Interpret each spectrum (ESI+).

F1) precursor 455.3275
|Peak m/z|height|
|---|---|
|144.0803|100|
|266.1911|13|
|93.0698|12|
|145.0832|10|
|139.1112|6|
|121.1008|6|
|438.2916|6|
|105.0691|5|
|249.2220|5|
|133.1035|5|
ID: C28H43N2O3+; most likely C28H42N2O3 as [M+H]+. No structure assigned. Class: Indoles and derivatives. (p = 0.79). RT = 5.9 min.
Peak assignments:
  93.0698: C7H9+
  105.0691: C8H9+
  121.1008: C9H13+
  139.1112: C9H15O+
  144.0803: C10H10N+
  249.2220: C17H29O+
  266.1911: C19H24N+ (C9H19NO3 lost)

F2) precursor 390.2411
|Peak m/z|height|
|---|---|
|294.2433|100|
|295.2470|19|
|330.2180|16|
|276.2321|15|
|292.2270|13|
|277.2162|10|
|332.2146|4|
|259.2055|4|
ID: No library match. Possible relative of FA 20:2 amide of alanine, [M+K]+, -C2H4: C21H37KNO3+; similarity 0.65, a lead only. Formula candidates: C19H37NO5P+ 0.46. Losses from the precursor: C2H4O2 to 330.2180. RT = 6.0 min

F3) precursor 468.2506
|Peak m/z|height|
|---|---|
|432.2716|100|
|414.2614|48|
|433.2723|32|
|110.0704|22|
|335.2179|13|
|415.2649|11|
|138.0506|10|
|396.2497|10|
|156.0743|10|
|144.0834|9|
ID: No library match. No formula scored well. Losses from the precursor: HCl to 432.2716. Small ions: 110.0704 C5H8N3+. Often a marker: 110.0704 (histidine immonium); isomers are possible. RT = 6.0 min

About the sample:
Acquired on: maXis
Study design: Crude synthetic mixtures of N-acyl amides, made with fatty acids of different chain lengths and unsaturation, were analysed by LC-MS/MS. The spectra serve as reference standards for reverse metabolomics searches of public datasets. There is no biological comparison.
Run type: standard
Material: synthetic N-acyl amide mixture from C18:2 fatty acid
Method: LC-MS/MS positive mode, maXis Q-ToF
Study: Synthetic mixtures of acyl amides
MassIVE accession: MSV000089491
